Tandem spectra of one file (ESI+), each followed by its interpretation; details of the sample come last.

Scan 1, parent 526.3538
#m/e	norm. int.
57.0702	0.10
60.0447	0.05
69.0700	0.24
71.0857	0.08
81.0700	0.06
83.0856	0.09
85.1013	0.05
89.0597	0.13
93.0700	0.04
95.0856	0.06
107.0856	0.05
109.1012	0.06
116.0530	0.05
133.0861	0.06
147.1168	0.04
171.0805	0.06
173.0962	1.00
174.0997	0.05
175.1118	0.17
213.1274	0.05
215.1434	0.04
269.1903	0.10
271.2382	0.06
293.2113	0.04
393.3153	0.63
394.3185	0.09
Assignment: Ion formula probably C32H48NO5+. Confidence 0.51. Eluted at 6.9 min.

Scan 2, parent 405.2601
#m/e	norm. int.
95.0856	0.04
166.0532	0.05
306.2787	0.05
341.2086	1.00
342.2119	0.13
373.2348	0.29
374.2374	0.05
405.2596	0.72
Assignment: Precursor loses CH4O to 373.2348. Main product ions: 373.2348 C21H34NaO4+, 95.0856 C7H11+. Likely formula C22H38O5 ([M+Na]+, ion C22H38NaO5+). Confidence 0.80. Eluted at 6.9 min.
Structure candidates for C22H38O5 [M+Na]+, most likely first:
- 12% CCCCCC(C=CC1C(OC)CC(=O)C1CCCCCCC(=O)O)OC
- 88% not listed

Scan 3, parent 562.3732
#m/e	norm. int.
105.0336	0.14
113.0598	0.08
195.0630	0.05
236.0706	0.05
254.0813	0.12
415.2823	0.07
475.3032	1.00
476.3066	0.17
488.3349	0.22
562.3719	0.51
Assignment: Fragments: 488.3349 C27H47NNaO5+, 475.3032 C26H44NaO6+, 113.0598 C6H9O2+, 105.0336 C7H5O+. Ion formula probably C30H53NNaO7+. Confidence 0.67. Eluted at 7.0 min.

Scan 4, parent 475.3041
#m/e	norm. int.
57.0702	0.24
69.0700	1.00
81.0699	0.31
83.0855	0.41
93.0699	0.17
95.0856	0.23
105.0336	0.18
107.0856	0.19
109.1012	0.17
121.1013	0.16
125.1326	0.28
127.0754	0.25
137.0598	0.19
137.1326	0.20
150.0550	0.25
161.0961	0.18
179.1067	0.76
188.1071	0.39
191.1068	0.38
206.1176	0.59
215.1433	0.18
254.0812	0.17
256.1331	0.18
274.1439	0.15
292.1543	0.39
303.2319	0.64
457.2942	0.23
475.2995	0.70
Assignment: Precursor loses H2O to 457.2942. Fragments with one fitting formula: 83.0855 C6H11+, 81.0699 C6H9+, 69.0700 C5H9+. Formula candidates: C27H40N4NaO2+ 0.10. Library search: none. Eluted at 6.9 min.

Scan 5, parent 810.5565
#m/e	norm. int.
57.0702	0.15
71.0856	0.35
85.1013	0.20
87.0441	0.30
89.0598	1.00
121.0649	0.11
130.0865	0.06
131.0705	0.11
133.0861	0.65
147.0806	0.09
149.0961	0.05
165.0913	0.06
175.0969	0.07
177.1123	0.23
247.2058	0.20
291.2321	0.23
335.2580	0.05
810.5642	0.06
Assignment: Tentatively CCCCCCCCCc1ccc(OCCOCCOCCOCCOCCOCCOCCOCCOCCOCCOCCOCCOCCO)cc1 or a related isomer (C41H76O14, [M+NH4]+). Confidence 0.52. Eluted at 7.0 min.
Structure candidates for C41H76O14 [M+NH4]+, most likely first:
- 23% CCCCCCCCCc1ccc(OCCOCCOCCOCCOCCOCCOCCOCCOCCOCCOCCOCCOCCO)cc1
- 5% CCCCCCC(C)(C)c1ccc(OCCOCCOCCOCCOCCOCCOCCOCCOCCOCCOCCOCCOCCO)cc1
- 5% CCC(C)CCC(CC)c1ccc(OCCOCCOCCOCCOCCOCCOCCOCCOCCOCCOCCOCCOCCO)cc1
- 3% CCCCCC(C)(CC)c1ccc(OCCOCCOCCOCCOCCOCCOCCOCCOCCOCCOCCOCCOCCO)cc1
- 64% not listed

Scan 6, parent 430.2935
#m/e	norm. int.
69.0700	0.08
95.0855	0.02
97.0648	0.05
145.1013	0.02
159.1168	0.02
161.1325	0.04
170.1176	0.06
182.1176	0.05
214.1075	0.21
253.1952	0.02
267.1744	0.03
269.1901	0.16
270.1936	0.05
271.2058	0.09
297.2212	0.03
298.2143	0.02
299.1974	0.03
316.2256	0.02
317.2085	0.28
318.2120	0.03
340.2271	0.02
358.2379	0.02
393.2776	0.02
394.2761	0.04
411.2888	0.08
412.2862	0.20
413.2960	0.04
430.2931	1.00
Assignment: Ion formula probably C24H41NNaO4+. This ion alone may not settle the call. Confidence 0.75. Eluted at 7.0 min.

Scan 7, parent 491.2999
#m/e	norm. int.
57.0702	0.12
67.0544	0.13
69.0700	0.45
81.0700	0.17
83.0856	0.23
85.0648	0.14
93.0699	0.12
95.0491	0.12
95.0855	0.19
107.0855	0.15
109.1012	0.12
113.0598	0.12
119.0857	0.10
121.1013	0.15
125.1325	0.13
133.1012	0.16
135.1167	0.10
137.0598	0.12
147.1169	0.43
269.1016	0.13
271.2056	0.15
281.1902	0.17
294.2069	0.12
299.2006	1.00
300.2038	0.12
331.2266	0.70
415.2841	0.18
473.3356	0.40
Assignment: Likely formula C28H42O7 ([M+H]+, ion C28H43O7+). Confidence 0.83. Eluted at 6.9 min.

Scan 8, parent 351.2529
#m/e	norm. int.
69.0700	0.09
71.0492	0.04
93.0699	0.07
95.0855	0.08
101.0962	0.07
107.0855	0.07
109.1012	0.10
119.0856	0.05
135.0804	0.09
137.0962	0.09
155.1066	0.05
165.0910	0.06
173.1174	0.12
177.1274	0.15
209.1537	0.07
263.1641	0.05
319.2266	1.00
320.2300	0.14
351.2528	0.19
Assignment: Precursor loses CH4O to 319.2266. Likely formula C21H34O4 ([M+H]+, ion C21H35O4+). Confidence 0.81. Eluted at 6.9 min.

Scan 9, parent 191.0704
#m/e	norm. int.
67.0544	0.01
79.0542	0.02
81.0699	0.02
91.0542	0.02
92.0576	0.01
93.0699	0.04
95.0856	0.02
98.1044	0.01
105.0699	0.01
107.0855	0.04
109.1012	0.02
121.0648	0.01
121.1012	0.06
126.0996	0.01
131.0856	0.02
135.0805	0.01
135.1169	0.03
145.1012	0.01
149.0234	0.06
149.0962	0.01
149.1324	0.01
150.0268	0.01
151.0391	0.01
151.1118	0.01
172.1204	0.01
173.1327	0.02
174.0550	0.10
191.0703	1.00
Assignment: Precursor loses C3H6 to 149.0234. Ion formula C11H11O3+; adduct and structure open. A better scan would help confirm this. Eluted at 6.8 min.

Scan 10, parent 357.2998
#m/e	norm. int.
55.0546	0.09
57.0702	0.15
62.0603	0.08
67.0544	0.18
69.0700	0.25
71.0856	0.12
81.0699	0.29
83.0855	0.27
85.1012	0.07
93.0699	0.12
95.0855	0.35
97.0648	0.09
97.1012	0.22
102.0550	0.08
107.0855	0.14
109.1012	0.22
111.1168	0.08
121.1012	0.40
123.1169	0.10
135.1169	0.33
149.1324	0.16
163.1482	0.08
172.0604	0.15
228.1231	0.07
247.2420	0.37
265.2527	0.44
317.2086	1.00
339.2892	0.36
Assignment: Precursor loses H2O to 339.2892. Ion formula C21H41O4+; adduct and structure open. Confidence 1.00. Eluted at 6.9 min.

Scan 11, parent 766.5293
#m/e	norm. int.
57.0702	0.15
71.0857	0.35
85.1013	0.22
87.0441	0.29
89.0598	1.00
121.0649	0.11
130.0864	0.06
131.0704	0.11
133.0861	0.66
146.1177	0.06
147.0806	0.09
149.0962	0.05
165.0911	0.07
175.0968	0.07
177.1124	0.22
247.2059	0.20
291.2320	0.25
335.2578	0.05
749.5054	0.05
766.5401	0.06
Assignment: Peaks explained: 89.0598 C4H9O2+, 87.0441 C4H7O2+, 71.0857 C5H11+. Tentatively CCCCCCCCCc1ccc(OCCOCCOCCOCCOCCOCCOCCOCCOCCOCCOCCOCCO)cc1 or a related isomer (C39H72O13, [M+NH4]+). Confidence 0.52. Eluted at 7.0 min.
Structure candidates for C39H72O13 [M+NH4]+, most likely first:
- 33% CCCCCCCCCc1ccc(OCCOCCOCCOCCOCCOCCOCCOCCOCCOCCOCCOCCO)cc1
- 4% CCCCCCC(C)(C)c1ccc(OCCOCCOCCOCCOCCOCCOCCOCCOCCOCCOCCOCCO)cc1
- 63% not listed

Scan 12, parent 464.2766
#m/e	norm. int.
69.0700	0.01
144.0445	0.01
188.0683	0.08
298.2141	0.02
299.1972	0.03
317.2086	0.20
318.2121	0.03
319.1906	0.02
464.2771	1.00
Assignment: Likely formula C27H39NO4 ([M+Na]+, ion C27H39NNaO4+). This ion alone may not settle the call. Confidence 0.81. Eluted at 6.9 min.

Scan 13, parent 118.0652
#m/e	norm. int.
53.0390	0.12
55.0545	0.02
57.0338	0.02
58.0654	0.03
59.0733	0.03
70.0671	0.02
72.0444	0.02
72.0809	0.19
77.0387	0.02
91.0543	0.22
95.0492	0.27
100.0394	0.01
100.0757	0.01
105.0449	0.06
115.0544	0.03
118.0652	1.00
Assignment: Precursor loses HCN to 91.0543. Main product ions: 91.0543 C7H7+, 77.0387 C6H5+, 53.0390 C4H5+. Ion formula probably C8H8N+. Eluted at 6.9 min.

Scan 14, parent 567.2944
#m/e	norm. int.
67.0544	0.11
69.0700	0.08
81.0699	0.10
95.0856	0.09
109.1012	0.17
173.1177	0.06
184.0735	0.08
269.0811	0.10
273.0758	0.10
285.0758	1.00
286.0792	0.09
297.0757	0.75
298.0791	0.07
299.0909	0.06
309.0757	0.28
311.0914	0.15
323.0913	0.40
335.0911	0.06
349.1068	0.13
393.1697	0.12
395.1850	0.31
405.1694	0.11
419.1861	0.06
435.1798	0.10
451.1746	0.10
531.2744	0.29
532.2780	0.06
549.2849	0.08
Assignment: Precursor loses 2 H2O to 531.2744. Formula candidates: C33H43O8+ 0.68; C27H44N4O7P+ 0.18; C25H47N2O10S+ 0.11. If C33H43O8+: main product ions: 395.1850 C24H27O5+, 323.0913 C19H15O5+, 297.0757 C17H13O5+, 285.0758 C16H13O5+. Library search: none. Eluted at 6.9 min.

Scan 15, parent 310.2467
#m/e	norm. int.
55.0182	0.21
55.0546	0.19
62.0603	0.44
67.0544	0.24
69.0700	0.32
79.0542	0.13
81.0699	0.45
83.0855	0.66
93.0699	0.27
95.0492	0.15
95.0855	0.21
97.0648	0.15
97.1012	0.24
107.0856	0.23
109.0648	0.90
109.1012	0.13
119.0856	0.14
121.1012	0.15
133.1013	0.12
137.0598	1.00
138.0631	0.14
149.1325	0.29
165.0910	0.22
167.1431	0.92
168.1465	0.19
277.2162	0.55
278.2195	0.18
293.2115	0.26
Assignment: Fragments with one fitting formula: 109.0648 C7H9O+, 83.0855 C6H11+, 81.0699 C6H9+. No formula scored well. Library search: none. Eluted at 6.8 min.

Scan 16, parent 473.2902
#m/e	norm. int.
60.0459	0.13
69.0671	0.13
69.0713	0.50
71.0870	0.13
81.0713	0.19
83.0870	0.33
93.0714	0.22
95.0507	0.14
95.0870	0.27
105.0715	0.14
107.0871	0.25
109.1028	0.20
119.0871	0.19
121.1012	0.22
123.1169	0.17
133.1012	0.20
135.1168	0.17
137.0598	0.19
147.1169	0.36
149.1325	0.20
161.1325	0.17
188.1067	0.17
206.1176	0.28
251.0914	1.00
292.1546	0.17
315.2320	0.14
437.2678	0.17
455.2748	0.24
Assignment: Fragments with one fitting formula: 149.1325 C11H17+, 137.0598 C8H9O2+, 123.1169 C9H15+. No formula scored well. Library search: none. Eluted at 6.9 min.

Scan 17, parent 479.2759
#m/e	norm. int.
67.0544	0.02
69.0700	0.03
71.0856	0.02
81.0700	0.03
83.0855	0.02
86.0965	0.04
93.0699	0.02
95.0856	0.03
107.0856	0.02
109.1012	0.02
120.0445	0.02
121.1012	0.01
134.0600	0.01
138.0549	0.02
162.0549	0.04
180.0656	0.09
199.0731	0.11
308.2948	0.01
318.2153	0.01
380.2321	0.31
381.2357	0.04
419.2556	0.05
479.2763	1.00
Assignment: Precursor loses C2H4O2 to 419.2556. Fragments with one fitting formula: 95.0856 C7H11+, 86.0965 C5H12N+, 69.0700 C5H9+. No formula scored well. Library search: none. Eluted at 6.9 min.

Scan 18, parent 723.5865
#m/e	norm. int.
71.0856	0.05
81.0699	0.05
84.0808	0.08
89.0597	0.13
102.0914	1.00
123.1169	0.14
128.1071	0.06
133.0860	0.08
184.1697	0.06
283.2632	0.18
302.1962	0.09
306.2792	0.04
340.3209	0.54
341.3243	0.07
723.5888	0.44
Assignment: Ion formula probably C42H79N2O7+. A better scan would help confirm this. Confidence 0.69. Eluted at 7.0 min.
Structure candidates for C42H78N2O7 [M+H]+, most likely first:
- 12% CCCCCCCCCCCCCCCC(=O)OCCN1C(C)(C)CC(OC(=O)CCC(=O)OC2CC(C)(C)N(CCO)C(C)(C)C2)CC1(C)C (in silico)
- 88% not listed

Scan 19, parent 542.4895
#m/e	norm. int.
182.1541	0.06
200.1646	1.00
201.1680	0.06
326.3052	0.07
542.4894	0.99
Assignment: Fragments: 326.3052 C20H40NO2+, 200.1646 C11H22NO2+, 182.1541 C11H20NO+. Ion formula probably C31H64N3O4+. Confidence 0.58. Eluted at 7.0 min.

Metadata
Organism: Alternaria
Instrument: Q Exactive
Preparation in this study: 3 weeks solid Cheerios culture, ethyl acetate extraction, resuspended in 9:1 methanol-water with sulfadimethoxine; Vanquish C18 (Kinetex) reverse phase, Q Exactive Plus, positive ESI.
Material: fungal culture extract
Time: 3 weeks
Extract: ethyl acetate
Method: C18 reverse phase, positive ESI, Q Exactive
Dataset: Chemical and Genetic Fungal Diversity
Keywords: LCMS, ALTERNARIA
Repository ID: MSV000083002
